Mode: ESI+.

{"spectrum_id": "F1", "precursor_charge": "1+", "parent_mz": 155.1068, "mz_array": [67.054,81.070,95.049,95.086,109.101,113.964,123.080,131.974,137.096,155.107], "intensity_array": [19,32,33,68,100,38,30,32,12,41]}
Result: Likely formula C9H14O2 ([M+H]+, ion C9H15O2+). (p = 0.78). RT = 306 s.
Peak assignments: 67.054: C5H7+ loss of C4H8O2; 81.070: C6H9+ loss of C3H6O2; 95.049: C6H7O+ loss of C3H8O; 95.086: C7H11+ loss of C2H4O2; 109.101: C8H13+ loss of CH2O2; 137.096: C9H13O+ loss of H2O; 155.107: C9H15O2+ (precursor)

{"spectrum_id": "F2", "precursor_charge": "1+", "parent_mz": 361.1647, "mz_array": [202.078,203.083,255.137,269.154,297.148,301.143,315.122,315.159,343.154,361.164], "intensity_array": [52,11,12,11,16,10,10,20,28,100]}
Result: Likely formula C20H24O6 ([M+H]+, ion C20H25O6+). (p = 0.84). RT = 339 s.
Peak assignments: 255.137: C17H19O2+; 269.154: C18H21O2+ loss of C2H4O4; 297.148: C19H21O3+ loss of CH2O2 + H2O; 301.143: C18H21O4+ loss of C2H4O2; 315.122: C18H19O5+ loss of C2H6O; 315.159: C19H23O4+ loss of CH2O2; 343.154: C20H23O5+ loss of H2O; 361.164: C20H25O6+ (precursor)

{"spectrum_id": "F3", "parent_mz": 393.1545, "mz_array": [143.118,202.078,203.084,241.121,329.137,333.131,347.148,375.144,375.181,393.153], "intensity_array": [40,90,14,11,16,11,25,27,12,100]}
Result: Mass differences fit H2O to 375.144, CH2O2 to 347.148, CH2O2 + H2O to 329.137. Fragments with one fitting formula: 143.118 C7H15N2O+. RT = 327 s

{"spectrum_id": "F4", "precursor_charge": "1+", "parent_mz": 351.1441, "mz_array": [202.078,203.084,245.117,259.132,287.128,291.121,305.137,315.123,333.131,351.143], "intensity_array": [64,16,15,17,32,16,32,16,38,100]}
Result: Likely formula C18H22O7 ([M+H]+, ion C18H23O7+). (p = 0.83). RT = 287 s.
Peak assignments: 245.117: C15H17O3+; 259.132: C16H19O3+ loss of C2H4O4; 287.128: C17H19O4+ loss of CH2O2 + H2O; 315.123: C18H19O5+ loss of 2 H2O; 351.143: C18H23O7+ (precursor)

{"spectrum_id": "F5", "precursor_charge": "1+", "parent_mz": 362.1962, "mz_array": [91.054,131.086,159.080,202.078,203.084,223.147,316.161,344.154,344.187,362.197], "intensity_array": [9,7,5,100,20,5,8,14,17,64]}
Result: Ion formula probably C20H28NO5+. RT = 329 s

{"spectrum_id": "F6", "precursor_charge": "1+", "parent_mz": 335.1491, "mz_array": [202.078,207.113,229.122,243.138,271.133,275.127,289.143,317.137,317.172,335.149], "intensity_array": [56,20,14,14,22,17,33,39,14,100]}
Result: Likely formula C18H22O6 ([M+H]+, ion C18H23O6+). (p = 0.83). RT = 332 s.
Peak assignments: 229.122: C15H17O2+; 243.138: C16H19O2+ loss of C2H4O4; 271.133: C17H19O3+ loss of CH2O2 + H2O; 275.127: C16H19O4+ loss of C2H4O2; 289.143: C17H21O4+ loss of CH2O2; 335.149: C18H23O6+ (precursor)

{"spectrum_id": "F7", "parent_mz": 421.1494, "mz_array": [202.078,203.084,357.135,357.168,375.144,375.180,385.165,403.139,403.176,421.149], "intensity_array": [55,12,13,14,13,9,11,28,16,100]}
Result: Likely formula C21H24O9 ([M+H]+, ion C21H25O9+). (p = 0.81). RT = 294 s.
Peak assignments: 375.144: C20H23O7+ loss of CH2O2; 403.139: C21H23O8+ loss of H2O; 421.149: C21H25O9+ (precursor)

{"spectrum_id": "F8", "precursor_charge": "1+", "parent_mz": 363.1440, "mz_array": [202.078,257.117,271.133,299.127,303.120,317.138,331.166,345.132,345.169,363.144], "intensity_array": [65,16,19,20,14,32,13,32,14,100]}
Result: Likely formula C19H22O7 ([M+H]+, ion C19H23O7+). (p = 0.83). RT = 290 s.
Peak assignments: 257.117: C16H17O3+; 271.133: C17H19O3+ loss of C2H4O4; 299.127: C18H19O4+ loss of CH2O2 + H2O; 317.138: C18H21O5+ loss of CH2O2; 363.144: C19H23O7+ (precursor)

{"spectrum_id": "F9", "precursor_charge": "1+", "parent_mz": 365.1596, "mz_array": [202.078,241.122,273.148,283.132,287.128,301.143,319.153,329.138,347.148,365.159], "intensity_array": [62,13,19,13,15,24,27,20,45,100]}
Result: Likely formula C19H24O7 ([M+H]+, ion C19H25O7+). (p = 0.89). RT = 320 s.
Peak assignments: 241.122: C16H17O2+; 273.148: C17H21O3+ loss of C2H4O4; 283.132: C18H19O3+ loss of CH6O4; 287.128: C17H19O4+ loss of C2H6O3; 301.143: C18H21O4+ loss of CH2O2 + H2O; 319.153: C18H23O5+ loss of CH2O2; 329.138: C19H21O5+ loss of 2 H2O; 365.159: C19H25O7+ (precursor)

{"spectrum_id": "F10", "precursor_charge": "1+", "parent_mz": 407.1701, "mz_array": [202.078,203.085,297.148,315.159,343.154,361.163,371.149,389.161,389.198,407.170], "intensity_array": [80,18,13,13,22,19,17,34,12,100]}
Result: Likely formula C21H26O8 ([M+H]+, ion C21H27O8+). (p = 0.86). RT = 315 s.
Peak assignments: 297.148: C19H21O3+; 315.159: C19H23O4+ loss of C2H4O4; 343.154: C20H23O5+ loss of CH2O2 + H2O; 371.149: C21H23O6+ loss of 2 H2O; 407.170: C21H27O8+ (precursor)

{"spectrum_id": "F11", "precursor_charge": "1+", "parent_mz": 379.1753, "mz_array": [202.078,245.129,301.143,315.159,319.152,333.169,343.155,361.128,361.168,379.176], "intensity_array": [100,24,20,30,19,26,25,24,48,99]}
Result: Likely formula C20H26O7 ([M+H]+, ion C20H27O7+). (p = 0.80). RT = 330 s.
Peak assignments: 301.143: C18H21O4+ loss of C2H6O3; 315.159: C19H23O4+ loss of CH2O2 + H2O; 333.169: C19H25O5+ loss of CH2O2; 343.155: C20H23O5+ loss of 2 H2O; 379.176: C20H27O7+ (precursor)

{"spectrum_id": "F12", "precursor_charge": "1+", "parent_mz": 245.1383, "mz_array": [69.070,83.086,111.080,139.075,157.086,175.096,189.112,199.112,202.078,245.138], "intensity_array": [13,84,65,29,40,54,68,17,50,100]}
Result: Likely formula C12H20O5 ([M+H]+, ion C12H21O5+). (p = 0.81). RT = 309 s.
Peak assignments: 69.070: C5H9+; 83.086: C6H11+; 111.080: C7H11O+; 139.075: C8H11O2+; 157.086: C8H13O3+ loss of C4H8O2; 175.096: C8H15O4+ loss of C4H6O; 189.112: C9H17O4+ loss of C3H4O; 245.138: C12H21O5+ (precursor)

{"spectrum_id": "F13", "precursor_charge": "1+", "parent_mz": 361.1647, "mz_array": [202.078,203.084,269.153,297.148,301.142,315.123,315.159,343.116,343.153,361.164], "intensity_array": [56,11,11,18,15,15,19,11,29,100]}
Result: Likely formula C20H24O6 ([M+H]+, ion C20H25O6+). (p = 0.85). RT = 325 s.
Peak assignments: 269.153: C18H21O2+ loss of C2H4O4; 297.148: C19H21O3+ loss of CH2O2 + H2O; 315.123: C18H19O5+ loss of C2H6O; 315.159: C19H23O4+ loss of CH2O2; 343.153: C20H23O5+ loss of H2O; 361.164: C20H25O6+ (precursor)

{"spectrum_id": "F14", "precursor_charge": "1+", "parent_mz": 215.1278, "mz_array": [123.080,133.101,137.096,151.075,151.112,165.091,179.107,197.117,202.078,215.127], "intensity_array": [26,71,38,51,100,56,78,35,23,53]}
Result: A weak lead: FA 11:2;O2, C11H18O4, [M+H]+. (p = 0.55). RT = 309 s.
Peak assignments: 133.101: C10H13+ loss of CH6O4; 137.096: C9H13O+ loss of C2H6O3; 151.075: C9H11O2+ loss of C2H8O2; 151.112: C10H15O+ loss of CH2O2 + H2O; 165.091: C10H13O2+ loss of CH6O2; 179.107: C11H15O2+ loss of 2 H2O; 197.117: C11H17O3+ loss of H2O; 215.127: C11H19O4+ (precursor)

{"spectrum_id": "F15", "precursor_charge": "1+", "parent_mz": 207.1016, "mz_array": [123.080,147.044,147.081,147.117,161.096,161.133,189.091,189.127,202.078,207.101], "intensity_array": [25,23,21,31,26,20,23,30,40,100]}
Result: The ion is C12H15O3+. (p = 0.99). RT = 336 s.
Peak assignments: 147.044: C9H7O2+ loss of C3H8O; 147.081: C10H11O+ loss of C2H4O2; 161.096: C11H13O+ loss of CH2O2; 189.091: C12H13O2+ loss of H2O; 207.101: C12H15O3+ (precursor)

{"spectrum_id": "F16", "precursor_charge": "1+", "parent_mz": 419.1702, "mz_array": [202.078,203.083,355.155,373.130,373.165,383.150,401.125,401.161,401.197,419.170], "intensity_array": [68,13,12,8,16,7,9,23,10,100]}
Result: Likely formula C22H26O8 ([M+H]+, ion C22H27O8+). (p = 0.80). RT = 317 s.
Peak assignments: 373.165: C21H25O6+ loss of CH2O2; 383.150: C22H23O6+ loss of 2 H2O; 419.170: C22H27O8+ (precursor)

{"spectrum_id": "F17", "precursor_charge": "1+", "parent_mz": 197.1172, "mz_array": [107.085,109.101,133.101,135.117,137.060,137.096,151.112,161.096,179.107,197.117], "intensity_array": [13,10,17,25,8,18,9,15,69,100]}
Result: Tentatively Loliolide, CC1(C)CC(O)CC2(C)OC(=O)C=C12 (C11H16O3, [M+H]+). Class: Benzofurans. (p = 0.63). RT = 300 s.
Peak assignments: 107.085: C8H11+ loss of C3H6O3; 109.101: C8H13+ loss of C3H4O3; 133.101: C10H13+ loss of CH2O2 + H2O; 135.117: C10H15+ loss of CH2O3; 137.060: C8H9O2+ loss of C3H8O; 137.096: C9H13O+ loss of C2H4O2; 151.112: C10H15O+ loss of CH2O2; 161.096: C11H13O+ loss of 2 H2O; 179.107: C11H15O2+ loss of H2O; 197.117: C11H17O3+ (precursor)
Ranked candidates for C11H16O3 [M+H]+: 0.63 Loliolide, CC1(C)CC(O)CC2(C)OC(=O)C=C12; 0.37 none of these

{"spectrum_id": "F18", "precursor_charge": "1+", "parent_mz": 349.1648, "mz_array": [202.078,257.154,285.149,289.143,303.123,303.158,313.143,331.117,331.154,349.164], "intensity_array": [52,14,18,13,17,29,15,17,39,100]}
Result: Likely formula C19H24O6 ([M+H]+, ion C19H25O6+). (p = 0.85). RT = 332 s.
Peak assignments: 257.154: C17H21O2+ loss of C2H4O4; 285.149: C18H21O3+ loss of CH2O2 + H2O; 289.143: C17H21O4+ loss of C2H4O2; 303.123: C17H19O5+ loss of C2H6O; 303.158: C18H23O4+ loss of CH2O2; 313.143: C19H21O4+ loss of 2 H2O; 331.154: C19H23O5+ loss of H2O; 349.164: C19H25O6+ (precursor)

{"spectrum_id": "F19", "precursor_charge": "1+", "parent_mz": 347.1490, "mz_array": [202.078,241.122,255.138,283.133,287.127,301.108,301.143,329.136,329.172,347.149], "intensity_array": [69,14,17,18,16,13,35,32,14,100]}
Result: Likely formula C19H22O6 ([M+H]+, ion C19H23O6+). (p = 0.84). RT = 289 s.
Peak assignments: 241.122: C16H17O2+; 255.138: C17H19O2+ loss of C2H4O4; 283.133: C18H19O3+ loss of CH2O2 + H2O; 287.127: C17H19O4+ loss of C2H4O2; 301.108: C17H17O5+ loss of C2H6O; 301.143: C18H21O4+ loss of CH2O2; 347.149: C19H23O6+ (precursor)

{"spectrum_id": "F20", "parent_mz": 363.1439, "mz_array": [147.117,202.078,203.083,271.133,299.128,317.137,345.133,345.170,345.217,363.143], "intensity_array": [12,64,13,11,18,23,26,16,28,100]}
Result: Likely formula C19H22O7 ([M+H]+, ion C19H23O7+). (p = 0.83). RT = 303 s.
Peak assignments: 147.117: C11H15+; 271.133: C17H19O3+ loss of C2H4O4; 299.128: C18H19O4+ loss of CH2O2 + H2O; 317.137: C18H21O5+ loss of CH2O2; 345.133: C19H21O6+ loss of H2O; 363.143: C19H23O7+ (precursor)

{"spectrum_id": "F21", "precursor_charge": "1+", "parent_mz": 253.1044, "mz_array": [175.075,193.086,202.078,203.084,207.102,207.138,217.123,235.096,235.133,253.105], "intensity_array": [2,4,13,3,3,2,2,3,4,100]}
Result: The ion is C11H18NaO5+. Another ion of the same compound would help confirm this. RT = 313 s

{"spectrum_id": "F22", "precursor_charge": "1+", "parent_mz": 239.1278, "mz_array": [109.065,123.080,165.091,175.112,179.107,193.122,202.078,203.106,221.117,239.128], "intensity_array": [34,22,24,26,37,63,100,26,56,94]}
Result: Likely formula C13H18O4 ([M+H]+, ion C13H19O4+). (p = 0.91). RT = 314 s.
Peak assignments: 109.065: C7H9O+; 165.091: C10H13O2+ loss of C3H6O2; 175.112: C12H15O+ loss of CH2O2 + H2O; 179.107: C11H15O2+ loss of C2H4O2; 193.122: C12H17O2+ loss of CH2O2; 203.106: C13H15O2+ loss of 2 H2O; 221.117: C13H17O3+ loss of H2O; 239.128: C13H19O4+ (precursor)

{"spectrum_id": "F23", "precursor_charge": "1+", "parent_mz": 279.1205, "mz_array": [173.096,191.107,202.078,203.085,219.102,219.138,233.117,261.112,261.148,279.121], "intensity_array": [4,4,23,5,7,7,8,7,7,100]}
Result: The ion is C13H20NaO5+. Another ion of the same compound would help confirm this. RT = 330 s

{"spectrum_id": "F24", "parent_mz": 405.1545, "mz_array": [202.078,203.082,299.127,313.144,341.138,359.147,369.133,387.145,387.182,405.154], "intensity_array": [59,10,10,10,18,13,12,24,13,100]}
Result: Likely formula C21H24O8 ([M+H]+, ion C21H25O8+). (p = 0.82). RT = 291 s.
Peak assignments: 299.127: C18H19O4+; 313.144: C19H21O4+ loss of C2H4O4; 341.138: C20H21O5+ loss of CH2O2 + H2O; 369.133: C21H21O6+ loss of 2 H2O; 405.154: C21H25O8+ (precursor)

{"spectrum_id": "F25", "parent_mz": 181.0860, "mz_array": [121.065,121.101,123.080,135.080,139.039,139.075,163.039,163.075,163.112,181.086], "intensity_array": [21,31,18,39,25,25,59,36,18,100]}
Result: The ion is C10H13O3+. (p = 1.00). RT = 288 s.
Peak assignments: 121.065: C8H9O+ loss of C2H4O2; 135.080: C9H11O+ loss of CH2O2; 139.039: C7H7O3+ loss of C3H6; 139.075: C8H11O2+ loss of C2H2O; 163.075: C10H11O2+ loss of H2O; 181.086: C10H13O3+ (precursor)

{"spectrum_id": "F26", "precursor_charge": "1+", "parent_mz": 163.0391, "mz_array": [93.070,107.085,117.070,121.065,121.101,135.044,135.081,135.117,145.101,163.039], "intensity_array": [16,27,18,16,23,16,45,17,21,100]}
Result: Ion formula probably C9H7O3+. RT = 308 s

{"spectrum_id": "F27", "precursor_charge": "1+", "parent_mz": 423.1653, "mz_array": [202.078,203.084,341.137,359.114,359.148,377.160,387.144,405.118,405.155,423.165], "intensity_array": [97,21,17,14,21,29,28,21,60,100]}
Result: Likely formula C21H26O9 ([M+H]+, ion C21H27O9+). (p = 0.73). RT = 286 s.
Peak assignments: 377.160: C20H25O7+ loss of CH2O2; 387.144: C21H23O7+ loss of 2 H2O; 405.155: C21H25O8+ loss of H2O; 423.165: C21H27O9+ (precursor)

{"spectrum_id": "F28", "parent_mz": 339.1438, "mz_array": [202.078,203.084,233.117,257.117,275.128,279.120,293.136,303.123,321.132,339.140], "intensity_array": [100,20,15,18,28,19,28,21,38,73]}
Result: Mass differences fit H2O to 321.132, 2 H2O to 303.123, CH2O2 + H2O to 275.128. RT = 289 s

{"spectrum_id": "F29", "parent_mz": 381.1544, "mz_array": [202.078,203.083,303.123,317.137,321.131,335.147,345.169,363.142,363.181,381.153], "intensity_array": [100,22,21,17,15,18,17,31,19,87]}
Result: Likely formula C19H24O8 ([M+H]+, ion C19H25O8+). (p = 0.83). RT = 337 s.
Peak assignments: 303.123: C17H19O5+ loss of C2H6O3; 317.137: C18H21O5+ loss of CH2O2 + H2O; 381.153: C19H25O8+ (precursor)

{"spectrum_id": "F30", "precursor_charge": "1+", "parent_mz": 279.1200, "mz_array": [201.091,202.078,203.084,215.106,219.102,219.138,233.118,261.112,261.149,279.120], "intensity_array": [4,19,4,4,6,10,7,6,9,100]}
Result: The ion is C13H20NaO5+. Another ion of the same compound would help confirm this. RT = 335 s

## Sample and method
Listed for the study as a whole: Synechococcus, environmental samples
MS platform: Orbitrap Exploris 480
Sample: method: Pos mode, MS2, Orbitrap Exploris 480, C18; material: DOM extract with high algal extract (45 ug)
Study: DOM Interlab Ring Trial LCMS - Lab 26
Accession: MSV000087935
